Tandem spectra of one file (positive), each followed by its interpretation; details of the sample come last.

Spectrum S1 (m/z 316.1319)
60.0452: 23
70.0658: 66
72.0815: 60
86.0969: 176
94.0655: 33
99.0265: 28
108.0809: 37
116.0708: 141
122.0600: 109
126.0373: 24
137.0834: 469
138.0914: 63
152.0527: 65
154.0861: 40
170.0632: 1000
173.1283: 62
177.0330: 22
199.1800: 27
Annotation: Formula candidates: C13H22N3O4S+ (86% of fragment height). Top candidate: [M+H]+ of C13H21N3O4S. If C13H22N3O4S+: fragment formulas: 173.1283 C8H17N2O2+, 170.0632 C8H12NOS+, 154.0861 C8H12NO2+, 152.0527 C8H10NS+, 138.0914 C8H12NO+, 122.0600 C7H8NO+, 116.0708 C5H10NO2+, 86.0969 C5H12N+, 72.0815 C4H10N+, 70.0658 C4H8N+. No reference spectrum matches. Collision energy 27.5.

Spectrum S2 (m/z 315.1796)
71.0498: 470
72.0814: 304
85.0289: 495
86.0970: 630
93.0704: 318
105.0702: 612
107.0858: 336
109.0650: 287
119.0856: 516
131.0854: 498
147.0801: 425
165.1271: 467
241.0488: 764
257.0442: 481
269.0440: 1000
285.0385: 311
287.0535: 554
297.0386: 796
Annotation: By mass alone: 165.1271 C11H17O+, 119.0856 C9H11+, 109.0650 C7H9O+, 107.0858 C8H11+, 105.0702 C8H9+, 93.0704 C7H9+, 86.0970 C5H12N+, 85.0289 C4H5O2+. Commonly read as 86.0970 (leucine or isoleucine immonium), though other structures fit. No confident formula. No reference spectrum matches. Collision energy 27.5.

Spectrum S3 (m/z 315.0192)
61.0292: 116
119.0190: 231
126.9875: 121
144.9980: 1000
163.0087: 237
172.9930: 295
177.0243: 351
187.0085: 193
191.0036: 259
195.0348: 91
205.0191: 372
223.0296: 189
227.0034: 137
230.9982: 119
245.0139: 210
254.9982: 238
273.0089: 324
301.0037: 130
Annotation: Precursor loses C2H2O to 273.0089, C2H4O2 to 254.9982. No confident formula. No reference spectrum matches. Collision energy 27.5.

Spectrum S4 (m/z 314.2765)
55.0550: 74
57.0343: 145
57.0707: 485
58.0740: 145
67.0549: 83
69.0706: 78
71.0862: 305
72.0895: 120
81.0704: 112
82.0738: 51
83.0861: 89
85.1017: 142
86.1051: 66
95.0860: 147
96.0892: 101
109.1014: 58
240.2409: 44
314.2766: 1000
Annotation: By mass alone: 109.1014 C8H13+, 95.0860 C7H11+, 85.1017 C6H13+, 83.0861 C6H11+, 81.0704 C6H9+. No confident formula. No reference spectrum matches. Collision energy 27.5.

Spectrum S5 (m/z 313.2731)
55.0550: 83 "C4H7+"
57.0343: 231 "C3H5O+"
57.0707: 604 "C4H9+"
67.0549: 132 "C5H7+"
69.0705: 93 "C5H9+"
71.0862: 399 "C5H11+"
81.0704: 174 "C6H9+"
83.0861: 142 "C6H11+"
85.1017: 214 "C6H13+"
89.0603: 34
95.0859: 222 "C7H11+"
97.1016: 59 "C7H13+"
103.0756: 32 "C5H11O2+"
109.1013: 106 "C8H13+"
123.1171: 42 "C9H15+"
239.2360: 52
257.2471: 60 "C16H33O2+ loss of C3H4O"
313.2731: 1000 "precursor"
Annotation: Probably MG 16:0, C19H38O4, as [M+H-H2O]+. Confidence 0.84. Collision energy 27.5.

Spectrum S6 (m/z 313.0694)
119.0492: 20 "C8H7O+"
121.0284: 76 "C7H5O2+"
145.0284: 22 "C9H5O2+"
149.0231: 37 "C8H5O3+"
167.0337: 66 "C8H7O4+"
177.0181: 21 "C9H5O4+"
195.0286: 41 "C9H7O5+"
229.0491: 19 "C13H9O4+ loss of C4H4O2"
239.0697: 20 "C15H11O3+ loss of C2H2O3"
255.0649: 29 "C15H11O4+ loss of C2H2O2"
256.0725: 33 "C15H12O4+•"
267.0648: 114 "C16H11O4+ loss of CH2O2"
270.0518: 40 "C15H10O5+•"
283.0596: 107 "C16H11O5+ loss of CH2O"
284.0673: 187
285.0738: 20
295.0595: 70
313.0700: 1000 "precursor"
Annotation: C17H13O6+; most likely C17H12O6 as [M+H]+. No structure assigned. Confidence 0.97. Collision energy 27.5.

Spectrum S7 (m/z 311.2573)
55.0550: 678 "C4H7+"
57.0343: 272 "C3H5O+"
57.0706: 357 "C4H9+"
67.0548: 110 "C5H7+"
69.0706: 760 "C5H9+"
71.0862: 210 "C5H11+"
79.0549: 71 "C6H7+"
81.0705: 128 "C6H9+"
83.0861: 661 "C6H11+"
85.1018: 73 "C6H13+"
93.0703: 84 "C7H9+"
95.0859: 87 "C7H11+"
97.0650: 84 "C6H9O+"
97.1015: 475 "C7H13+"
107.0860: 82 "C8H11+"
111.1170: 128 "C8H15+"
121.1012: 98 "C9H13+"
311.2574: 1000 "precursor"
Annotation: A weak lead: MG 16:1, C19H36O4, [M+H-H2O]+. Confidence 0.52. Collision energy 27.5.

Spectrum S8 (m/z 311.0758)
53.0394: 46 "C4H5+"
69.9211: 25
95.0496: 107 "C6H7O+"
105.0338: 1000 "C7H5O+"
106.0373: 20
168.0473: 25
Annotation: C14H15O8+; most likely C14H14O8 as [M+H]+. No structure assigned. Likely class: Benzene and substituted derivatives. Confidence 0.88. Collision energy 27.5.

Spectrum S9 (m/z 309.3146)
55.0551: 463 "C4H7+"
57.0706: 438 "C4H9+"
67.0549: 512 "C5H7+"
69.0706: 868 "C5H9+"
71.0862: 316 "C5H11+"
79.0549: 173 "C6H7+"
81.0705: 794 "C6H9+"
83.0862: 601 "C6H11+"
85.0655: 166 "C5H9O+"
85.1017: 186 "C6H13+"
93.0702: 157 "C7H9+"
95.0859: 1000 "C7H11+"
97.1015: 365 "C7H13+"
107.0858: 138 "C8H11+"
109.1014: 523 "C8H13+"
111.1170: 334 "C8H15+"
113.0967: 122 "C7H13O+"
123.1170: 244 "C9H15+"
Annotation: A weak lead: FOH 21:2, C21H40O, [M+H]+. Confidence 0.52. Collision energy 27.5.

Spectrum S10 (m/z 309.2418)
53.0394: 180 "C4H5+"
55.0550: 296 "C4H7+"
67.0549: 508 "C5H7+"
69.0706: 351 "C5H9+"
79.0548: 360 "C6H7+"
81.0340: 557 "C5H5O+"
81.0704: 537 "C6H9+"
83.0498: 151 "C5H7O+"
91.0546: 184 "C7H7+"
93.0703: 452 "C7H9+"
95.0496: 344 "C6H7O+"
95.0860: 198 "C7H11+"
105.0702: 214 "C8H9+"
107.0857: 259 "C8H11+"
109.1014: 166 "C8H13+"
133.1011: 166 "C10H13+"
151.1116: 479 "C10H15O+"
277.2157: 1000 "C18H29O2+ loss of CH4O"
Annotation: A weak lead: FA 18:3;O methyl ester, C19H32O3, [M+H]+. Confidence 0.63. Collision energy 27.5.

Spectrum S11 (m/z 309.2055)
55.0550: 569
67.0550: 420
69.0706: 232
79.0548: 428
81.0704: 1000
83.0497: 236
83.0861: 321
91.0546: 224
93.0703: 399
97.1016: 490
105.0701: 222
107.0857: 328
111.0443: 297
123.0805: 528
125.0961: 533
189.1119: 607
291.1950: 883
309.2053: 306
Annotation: Precursor loses H2O to 291.1950. By mass alone: 125.0961 C8H13O+, 123.0805 C8H11O+, 111.0443 C6H7O2+, 107.0857 C8H11+, 105.0701 C8H9+, 97.1016 C7H13+, 93.0703 C7H9+, 91.0546 C7H7+, 83.0861 C6H11+, 83.0497 C5H7O+, 81.0704 C6H9+, 79.0548 C6H7+. Commonly read as 91.0546 (benzyl or tropylium), though other structures fit. No confident formula. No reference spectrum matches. Collision energy 27.5.

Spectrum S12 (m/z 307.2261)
55.0186: 344 "C3H3O+"
55.0550: 455 "C4H7+"
67.0549: 537 "C5H7+"
69.0705: 283 "C5H9+"
79.0548: 672 "C6H7+"
81.0704: 616 "C6H9+"
91.0547: 535 "C7H7+"
93.0703: 529 "C7H9+"
95.0859: 345 "C7H11+"
97.0651: 352 "C6H9O+"
105.0702: 608 "C8H9+"
107.0857: 813 "C8H11+"
119.0856: 281 "C9H11+"
125.0962: 282 "C8H13O+"
131.0857: 226 "C10H11+"
133.1009: 230 "C10H13+"
149.0960: 288 "C10H13O+"
275.2001: 1000 "C18H27O2+ loss of CH4O"
Annotation: A weak lead: FA 18:4;O methyl ester, C19H30O3, [M+H]+. Confidence 0.50. Collision energy 27.5.

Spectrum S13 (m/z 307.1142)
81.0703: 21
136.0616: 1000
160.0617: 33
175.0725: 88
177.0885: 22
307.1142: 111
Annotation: By mass alone: 136.0616 C5H6N5+. Commonly read as 136.0616 (protonated adenine), though other structures fit. Formula candidates: C12H15N6O4+ (91% of fragment height). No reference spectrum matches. Collision energy 27.5.

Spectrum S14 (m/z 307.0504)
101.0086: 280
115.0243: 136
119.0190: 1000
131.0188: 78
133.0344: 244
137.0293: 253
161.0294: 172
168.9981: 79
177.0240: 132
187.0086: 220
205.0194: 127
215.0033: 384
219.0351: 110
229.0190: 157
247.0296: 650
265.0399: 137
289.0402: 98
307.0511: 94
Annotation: Precursor loses C2H2O to 265.0399, C2H4O2 to 247.0296. No confident formula. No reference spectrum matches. Collision energy 27.5.

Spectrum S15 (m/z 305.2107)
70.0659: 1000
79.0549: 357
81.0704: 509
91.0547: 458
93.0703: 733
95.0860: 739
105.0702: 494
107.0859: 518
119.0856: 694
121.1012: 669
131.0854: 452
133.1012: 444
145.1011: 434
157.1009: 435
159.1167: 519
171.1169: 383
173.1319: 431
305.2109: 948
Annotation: By mass alone: 171.1169 C13H15+, 159.1167 C12H15+, 157.1009 C12H13+, 145.1011 C11H13+, 133.1012 C10H13+, 131.0854 C10H11+, 121.1012 C9H13+, 119.0856 C9H11+, 107.0859 C8H11+, 105.0702 C8H9+, 95.0860 C7H11+, 93.0703 C7H9+, 91.0547 C7H7+, 81.0704 C6H9+. Commonly read as 91.0547 (benzyl or tropylium), though other structures fit. No confident formula. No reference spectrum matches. Collision energy 27.5.

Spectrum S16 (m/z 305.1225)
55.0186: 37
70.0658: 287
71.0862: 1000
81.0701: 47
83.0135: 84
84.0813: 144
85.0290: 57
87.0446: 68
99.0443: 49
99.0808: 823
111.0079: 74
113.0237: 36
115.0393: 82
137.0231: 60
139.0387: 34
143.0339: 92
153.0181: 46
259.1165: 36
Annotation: By mass alone: 143.0339 C6H7O4+, 115.0393 C5H7O3+, 111.0079 C5H3O3+, 99.0808 C6H11O+, 87.0446 C4H7O2+, 85.0290 C4H5O2+, 84.0813 C5H10N+. No confident formula. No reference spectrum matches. Collision energy 27.5.

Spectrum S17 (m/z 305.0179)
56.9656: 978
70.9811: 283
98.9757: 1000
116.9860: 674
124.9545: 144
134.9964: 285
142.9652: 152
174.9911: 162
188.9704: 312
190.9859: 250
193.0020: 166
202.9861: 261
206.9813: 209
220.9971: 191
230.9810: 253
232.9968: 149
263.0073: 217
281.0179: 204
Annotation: Probably not a sample metabolite as such: calcium adduct ion, CaC9H13O9+. Confidence 0.79. Collision energy 27.5.

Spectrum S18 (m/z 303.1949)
55.0550: 666 "C4H7+"
67.0550: 290 "C5H7+"
79.0548: 382 "C6H7+"
81.0705: 245 "C6H9+"
83.0860: 210 "C6H11+"
91.0547: 185 "C7H7+"
93.0703: 157 "C7H9+"
97.1015: 412 "C7H13+"
107.0857: 286 "C8H11+"
115.0544: 188 "C9H7+"
117.0700: 841 "C9H9+"
119.0856: 180 "C9H11+"
125.0962: 435 "C8H13O+"
143.0856: 161 "C11H11+"
145.0646: 854 "C10H9O+"
203.1273: 284
271.1689: 1000 "C18H23O2+ loss of CH4O"
303.1952: 167 "precursor"
Annotation: C19H27O3+; most likely C19H26O3 as [M+H]+. No structure assigned. Confidence 0.79. Collision energy 27.5.

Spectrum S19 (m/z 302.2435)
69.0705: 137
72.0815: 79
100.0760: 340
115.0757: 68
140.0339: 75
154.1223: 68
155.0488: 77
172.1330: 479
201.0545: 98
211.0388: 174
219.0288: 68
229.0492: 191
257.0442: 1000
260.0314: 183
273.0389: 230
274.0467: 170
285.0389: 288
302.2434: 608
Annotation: By mass alone: 172.1330 C9H18NO2+, 115.0757 C6H11O2+, 100.0760 C5H10NO+. No confident formula. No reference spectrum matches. Collision energy 27.5.

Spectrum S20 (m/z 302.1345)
56.9656: 192
61.0292: 58 "C2H5O2+"
69.0342: 109 "C4H5O+"
81.0453: 425 "C4H5N2+"
85.0290: 158 "C4H5O2+"
97.0288: 59 "C5H5O2+"
98.9756: 129
116.9860: 105
119.0191: 82
122.0713: 306 "C6H8N3+"
127.0389: 62 "C6H7O3+"
131.0187: 75
140.0340: 80 "C6H6NO3+"
140.0816: 1000 "C6H10N3O+"
141.0135: 61
165.0071: 51
187.0090: 67
302.1343: 769 "precursor"
Annotation: C12H20N3O6+; most likely C12H19N3O6 as [M+H]+. No structure assigned. Confidence 0.75. Collision energy 27.5.

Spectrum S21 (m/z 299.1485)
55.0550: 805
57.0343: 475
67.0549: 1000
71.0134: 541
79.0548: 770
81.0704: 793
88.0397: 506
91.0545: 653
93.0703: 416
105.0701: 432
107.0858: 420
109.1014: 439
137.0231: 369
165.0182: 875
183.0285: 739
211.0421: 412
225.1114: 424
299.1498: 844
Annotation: By mass alone: 137.0231 C7H5O3+, 109.1014 C8H13+, 107.0858 C8H11+, 105.0701 C8H9+, 93.0703 C7H9+, 91.0545 C7H7+, 88.0397 C3H6NO2+, 81.0704 C6H9+, 79.0548 C6H7+. Commonly read as 91.0545 (benzyl or tropylium), though other structures fit. No confident formula. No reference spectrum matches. Collision energy 27.5.

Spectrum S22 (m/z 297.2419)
55.0550: 728 "C4H7+"
67.0549: 958 "C5H7+"
69.0705: 643 "C5H9+"
79.0548: 367 "C6H7+"
81.0704: 1000 "C6H9+"
83.0861: 424 "C6H11+"
93.0704: 404 "C7H9+"
95.0859: 740 "C7H11+"
97.1015: 542 "C7H13+"
99.0809: 200 "C6H11O+"
107.0858: 477 "C8H11+"
109.1014: 514 "C8H13+"
121.1015: 216 "C9H13+"
123.1169: 192 "C9H15+"
125.0961: 344 "C8H13O+"
135.1167: 307 "C10H15+"
261.2207: 354 "C18H29O+ loss of 2 H2O"
279.2317: 814 "C18H31O2+ loss of H2O"
Annotation: Probably FA 18:2;O, C18H32O3, as [M+H]+. Confidence 0.87. Collision energy 27.5.

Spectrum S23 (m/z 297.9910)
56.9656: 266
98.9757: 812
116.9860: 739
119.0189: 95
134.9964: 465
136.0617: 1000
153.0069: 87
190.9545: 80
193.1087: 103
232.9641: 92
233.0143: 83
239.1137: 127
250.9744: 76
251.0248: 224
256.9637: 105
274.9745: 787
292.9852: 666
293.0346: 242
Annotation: Probably not a sample metabolite as such: calcium adduct ion, CaC15H7O3Na+. Confidence 0.55. Collision energy 27.5.

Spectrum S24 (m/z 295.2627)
55.0550: 538 "C4H7+"
57.0707: 321 "C4H9+"
67.0549: 638 "C5H7+"
69.0706: 917 "C5H9+"
81.0704: 1000 "C6H9+"
83.0860: 666 "C6H11+"
91.0548: 326 "C7H7+"
93.0703: 382 "C7H9+"
95.0859: 989 "C7H11+"
97.1015: 497 "C7H13+"
105.0702: 326 "C8H9+"
107.0856: 333 "C8H11+"
109.1012: 470 "C8H13+"
121.1013: 353 "C9H13+"
133.1007: 318 "C10H13+"
147.1167: 382 "C11H15+"
245.2260: 953 "C18H29+ loss of CH6O2"
263.2365: 842 "C18H31O+ loss of CH4O"
Annotation: A weak lead: FA 18:1;O methyl ester, C19H36O3, [M+H-H2O]+. Confidence 0.66. Collision energy 27.5.

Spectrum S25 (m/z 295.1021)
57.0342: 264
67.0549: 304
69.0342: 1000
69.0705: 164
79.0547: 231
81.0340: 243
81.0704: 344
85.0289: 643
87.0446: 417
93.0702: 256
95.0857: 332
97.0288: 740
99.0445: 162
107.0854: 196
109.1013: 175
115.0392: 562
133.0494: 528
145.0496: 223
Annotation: Precursor loses C6H10O5 to 133.0494, C6H12O6 to 115.0392. By mass alone: 145.0496 C6H9O4+, 115.0392 C5H7O3+, 99.0445 C5H7O2+, 97.0288 C5H5O2+, 95.0857 C7H11+, 93.0702 C7H9+, 87.0446 C4H7O2+, 85.0289 C4H5O2+, 81.0704 C6H9+, 81.0340 C5H5O+, 79.0547 C6H7+, 69.0705 C5H9+. No confident formula. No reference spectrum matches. Collision energy 27.5.

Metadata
Source given for the study: Bombax ceiba
Mass spectrometer: Q Exactive
Project: Reference metabolome of Bombax ceiba, several tissues, redundant spectra removed
